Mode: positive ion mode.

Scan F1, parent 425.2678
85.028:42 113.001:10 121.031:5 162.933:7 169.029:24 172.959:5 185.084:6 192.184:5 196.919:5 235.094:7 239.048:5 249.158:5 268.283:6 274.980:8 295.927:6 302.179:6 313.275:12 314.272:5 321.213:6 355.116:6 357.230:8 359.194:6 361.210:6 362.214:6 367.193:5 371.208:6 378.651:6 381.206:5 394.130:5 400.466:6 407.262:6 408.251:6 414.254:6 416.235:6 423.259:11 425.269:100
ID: Tentative composition C20H42O7P+. A better scan would help confirm this. Eluted at 341 s.

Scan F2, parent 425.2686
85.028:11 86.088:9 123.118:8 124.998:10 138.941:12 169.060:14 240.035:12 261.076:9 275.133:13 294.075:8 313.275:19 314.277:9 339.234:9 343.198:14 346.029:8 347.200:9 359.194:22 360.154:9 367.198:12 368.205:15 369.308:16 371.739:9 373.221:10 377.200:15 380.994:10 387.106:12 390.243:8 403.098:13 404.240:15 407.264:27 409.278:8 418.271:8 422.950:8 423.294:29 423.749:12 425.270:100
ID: Tentative composition C20H42O7P+. A better scan would help confirm this. Some main peaks are unassigned, so the spectrum may be mixed. Eluted at 343 s.

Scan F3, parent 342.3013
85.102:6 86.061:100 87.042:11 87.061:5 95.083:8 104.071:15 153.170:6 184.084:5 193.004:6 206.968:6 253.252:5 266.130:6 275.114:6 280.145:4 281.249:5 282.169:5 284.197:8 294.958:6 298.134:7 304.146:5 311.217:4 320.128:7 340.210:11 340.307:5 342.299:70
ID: [M+H]+ of C20H39NO3; probably GABA-C16:0, CCCCCCCCCCCCCCCC(=O)NCCCC(=O)O or a near isomer. (p = 0.71). Eluted at 344 s.
Peak formulas, by exact mass: m/z 342.299 precursor; m/z 281.249 C18H33O2+ (loss of C2H7NO); m/z 253.252 C17H33O+ (loss of C3H7NO2); m/z 104.071 C4H10NO2+; m/z 86.061 C4H8NO+; m/z 85.102 C6H13+
Structure candidates for C20H39NO3 [M+H]+, most likely first: GABA-C16:0, CCCCCCCCCCCCCCCC(=O)NCCCC(=O)O (44%); something else (56%)

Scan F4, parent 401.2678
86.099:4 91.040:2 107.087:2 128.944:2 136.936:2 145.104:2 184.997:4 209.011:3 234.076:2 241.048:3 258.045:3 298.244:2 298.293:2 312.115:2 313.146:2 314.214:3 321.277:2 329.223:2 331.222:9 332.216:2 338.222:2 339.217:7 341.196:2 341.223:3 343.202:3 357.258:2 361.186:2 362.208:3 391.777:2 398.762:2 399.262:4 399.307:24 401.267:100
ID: Composition C23H38NaO4+; not identified further. Another ion of the same compound would help confirm this. Eluted at 346 s.

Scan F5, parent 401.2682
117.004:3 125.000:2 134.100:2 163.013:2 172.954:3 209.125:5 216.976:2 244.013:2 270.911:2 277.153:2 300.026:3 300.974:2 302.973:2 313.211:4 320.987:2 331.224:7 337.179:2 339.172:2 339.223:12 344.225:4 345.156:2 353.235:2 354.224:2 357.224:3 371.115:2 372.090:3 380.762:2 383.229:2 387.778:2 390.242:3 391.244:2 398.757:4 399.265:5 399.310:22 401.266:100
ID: Composition C23H38NaO4+; not identified further. Another ion of the same compound would help confirm this. Eluted at 347 s.

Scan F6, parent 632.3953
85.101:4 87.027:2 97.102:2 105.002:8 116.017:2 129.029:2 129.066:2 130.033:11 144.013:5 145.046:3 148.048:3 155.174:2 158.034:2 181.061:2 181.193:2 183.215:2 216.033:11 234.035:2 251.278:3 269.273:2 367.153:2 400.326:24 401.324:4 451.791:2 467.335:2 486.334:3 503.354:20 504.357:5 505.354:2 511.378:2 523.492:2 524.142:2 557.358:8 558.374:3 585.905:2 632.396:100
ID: C31H58N3O8S+; most likely C31H57N3O8S as [M+H]+. No structure assigned. (p = 0.89). Eluted at 352 s.
Peak formulas, by exact mass: m/z 632.396 precursor; m/z 558.374 C28H52N3O8+ (loss of C3H6S); m/z 557.358 C30H53O7S+ (loss of CH5N3O); m/z 503.354 C26H51N2O5S+; m/z 367.153 C14H27N2O7S+; m/z 216.033 C8H10NO4S+; m/z 181.061 C8H9N2O3+; m/z 144.013 C5H6NO2S+; m/z 130.033 C5H8NOS+; m/z 129.066 C5H9N2O2+; m/z 129.029 C4H5N2O3+; m/z 116.017 C4H6NOS+; m/z 105.002 C3H5O2S+; m/z 97.102 C7H13+; m/z 87.027 C4H7S+; m/z 85.101 C6H13+
Structure candidates for C31H57N3O8S [M+H]+, most likely first: CCCCCCCCCCCCCCCCCCOC(=O)CCSCC(NC(=O)CCC(N)C(=O)O)C(=O)NCC(=O)O (in silico) (22%); something else (78%)

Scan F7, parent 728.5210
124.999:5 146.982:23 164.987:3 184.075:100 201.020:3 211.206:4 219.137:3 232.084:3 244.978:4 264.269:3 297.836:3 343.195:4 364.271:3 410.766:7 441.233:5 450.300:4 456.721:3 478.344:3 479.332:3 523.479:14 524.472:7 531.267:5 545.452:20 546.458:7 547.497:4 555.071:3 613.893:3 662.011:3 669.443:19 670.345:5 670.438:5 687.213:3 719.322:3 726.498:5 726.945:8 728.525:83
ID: Tentative composition C38H76NNaO8P+. (p = 0.56). Eluted at 357 s.
Peak formulas, by exact mass: m/z 728.525 precursor; m/z 146.982 C2H5NaO4P+

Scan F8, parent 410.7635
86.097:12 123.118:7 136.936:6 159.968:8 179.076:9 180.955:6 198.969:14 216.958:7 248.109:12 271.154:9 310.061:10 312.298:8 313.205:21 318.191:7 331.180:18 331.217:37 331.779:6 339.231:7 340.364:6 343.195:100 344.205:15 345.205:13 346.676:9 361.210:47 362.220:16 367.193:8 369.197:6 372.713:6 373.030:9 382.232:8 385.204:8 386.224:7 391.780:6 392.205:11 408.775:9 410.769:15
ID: Small ions: 123.118 C9H15+, 86.097 C5H12N+. Eluted at 358 s.

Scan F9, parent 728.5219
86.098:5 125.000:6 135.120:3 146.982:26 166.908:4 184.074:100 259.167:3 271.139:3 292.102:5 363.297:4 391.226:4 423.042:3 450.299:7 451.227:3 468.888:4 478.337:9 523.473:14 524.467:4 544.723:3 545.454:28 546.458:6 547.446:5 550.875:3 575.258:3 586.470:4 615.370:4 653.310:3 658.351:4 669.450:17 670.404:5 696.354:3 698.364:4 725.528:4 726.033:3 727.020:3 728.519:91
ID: Tentative composition C38H76NNaO8P+. (p = 0.87). Eluted at 363 s.
Peak formulas, by exact mass: m/z 728.519 precursor; m/z 669.450 C35H67NaO8P+ (loss of C3H9N); m/z 146.982 C2H5NaO4P+; m/z 86.098 C5H12N+

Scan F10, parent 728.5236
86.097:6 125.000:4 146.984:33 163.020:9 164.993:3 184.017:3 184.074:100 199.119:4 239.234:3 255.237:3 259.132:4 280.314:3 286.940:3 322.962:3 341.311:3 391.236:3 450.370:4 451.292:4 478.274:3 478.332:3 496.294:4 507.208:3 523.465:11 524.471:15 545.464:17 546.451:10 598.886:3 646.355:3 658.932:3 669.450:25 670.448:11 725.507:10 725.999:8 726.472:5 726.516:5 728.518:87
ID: Mass differences fit C3H9N to 669.450. Small ions: 86.097 C5H12N+. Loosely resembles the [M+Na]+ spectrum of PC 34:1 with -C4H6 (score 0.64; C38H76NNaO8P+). Eluted at 364 s.

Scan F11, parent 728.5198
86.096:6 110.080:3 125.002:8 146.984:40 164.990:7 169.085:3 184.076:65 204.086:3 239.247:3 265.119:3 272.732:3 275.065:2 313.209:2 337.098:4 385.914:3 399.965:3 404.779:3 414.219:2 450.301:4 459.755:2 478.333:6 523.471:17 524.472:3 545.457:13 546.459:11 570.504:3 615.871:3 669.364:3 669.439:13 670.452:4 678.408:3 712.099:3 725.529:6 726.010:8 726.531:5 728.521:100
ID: Tentative composition C38H76NNaO8P+. Likely class: Glycerophospholipids. (p = 0.87). Eluted at 365 s.
Peak formulas, by exact mass: m/z 728.521 precursor; m/z 265.119 C9H23NaO5P+; m/z 169.085 C7H14NaO3+; m/z 86.096 C5H12N+

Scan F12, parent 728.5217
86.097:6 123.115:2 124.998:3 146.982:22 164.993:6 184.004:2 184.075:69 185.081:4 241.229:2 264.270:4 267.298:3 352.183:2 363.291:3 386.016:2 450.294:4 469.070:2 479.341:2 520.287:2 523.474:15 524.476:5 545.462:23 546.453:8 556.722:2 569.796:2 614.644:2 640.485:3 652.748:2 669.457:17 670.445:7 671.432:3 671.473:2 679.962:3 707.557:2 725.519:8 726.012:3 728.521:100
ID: Tentative composition C38H76NNaO8P+. (p = 0.58). Eluted at 366 s.
Peak formulas, by exact mass: m/z 728.521 precursor; m/z 670.445 C34H66NNaO8P+ (loss of C4H10); m/z 546.453 C32H61NNaO4+; m/z 450.294 C20H46NNaO6P+; m/z 264.270 C18H34N+; m/z 164.993 C2H7NaO5P+; m/z 146.982 C2H5NaO4P+; m/z 86.097 C5H12N+

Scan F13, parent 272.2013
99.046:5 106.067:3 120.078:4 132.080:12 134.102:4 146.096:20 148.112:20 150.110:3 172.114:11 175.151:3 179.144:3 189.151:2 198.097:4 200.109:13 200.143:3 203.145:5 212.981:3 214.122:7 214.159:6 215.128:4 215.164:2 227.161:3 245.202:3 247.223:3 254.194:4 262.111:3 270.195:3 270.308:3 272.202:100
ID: C18H26NO+; most likely C18H25NO as [M+H]+. No structure assigned. (p = 0.80). Eluted at 368 s.
Peak formulas, by exact mass: m/z 272.202 precursor; m/z 214.159 C15H20N+ (loss of C3H6O); m/z 203.145 C14H19O+ (loss of C4H7N); m/z 200.143 C14H18N+ (loss of C4H8O); m/z 200.109 C13H14NO+ (loss of C5H12); m/z 179.144 C12H19O+ (loss of C6H7N); m/z 172.114 C12H14N+; m/z 148.112 C10H14N+; m/z 146.096 C10H12N+

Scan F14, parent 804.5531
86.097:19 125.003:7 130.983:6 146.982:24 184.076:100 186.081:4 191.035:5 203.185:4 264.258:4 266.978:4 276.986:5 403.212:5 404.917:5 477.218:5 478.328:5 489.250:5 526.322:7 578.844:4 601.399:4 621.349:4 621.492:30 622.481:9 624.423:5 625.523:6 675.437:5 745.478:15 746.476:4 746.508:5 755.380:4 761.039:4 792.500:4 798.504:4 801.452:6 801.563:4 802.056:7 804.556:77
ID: C46H79NO8P+; most likely C46H78NO8P as [M+H]+. No structure assigned. (p = 0.85). Eluted at 369 s.
Peak formulas, by exact mass: m/z 804.556 precursor; m/z 746.476 C42H69NO8P+ (loss of C4H10); m/z 745.478 C43H70O8P+ (loss of C3H9N); m/z 675.437 C39H64O7P+; m/z 478.328 C24H49NO6P+; m/z 191.035 C10H7O4+; m/z 86.097 C5H12N+

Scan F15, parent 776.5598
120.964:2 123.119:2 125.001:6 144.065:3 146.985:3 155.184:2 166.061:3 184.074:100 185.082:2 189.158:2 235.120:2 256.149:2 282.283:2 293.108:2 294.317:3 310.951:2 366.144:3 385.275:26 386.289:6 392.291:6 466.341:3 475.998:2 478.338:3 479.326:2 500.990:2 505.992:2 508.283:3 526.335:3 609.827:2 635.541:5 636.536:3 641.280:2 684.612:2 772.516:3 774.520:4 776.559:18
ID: Tentative composition C45H79NO7P+. Eluted at 370 s.
Peak formulas, by exact mass: m/z 776.559 precursor; m/z 184.074 C5H15NO4P+; m/z 125.001 C2H6O4P+

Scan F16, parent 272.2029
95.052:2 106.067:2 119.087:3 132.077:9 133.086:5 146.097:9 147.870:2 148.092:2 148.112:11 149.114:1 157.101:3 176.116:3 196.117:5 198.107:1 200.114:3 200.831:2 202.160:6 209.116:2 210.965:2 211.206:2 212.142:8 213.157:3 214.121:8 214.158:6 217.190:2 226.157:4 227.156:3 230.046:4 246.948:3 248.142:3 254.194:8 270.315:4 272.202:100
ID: Tentative composition C18H26NO+. A better scan would help confirm this. Eluted at 371 s.

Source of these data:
Source: Mus musculus
Instrument: maXis
Sample metadata: treatment: poly I:C, no Streptococcus; material: fetal brain
Project: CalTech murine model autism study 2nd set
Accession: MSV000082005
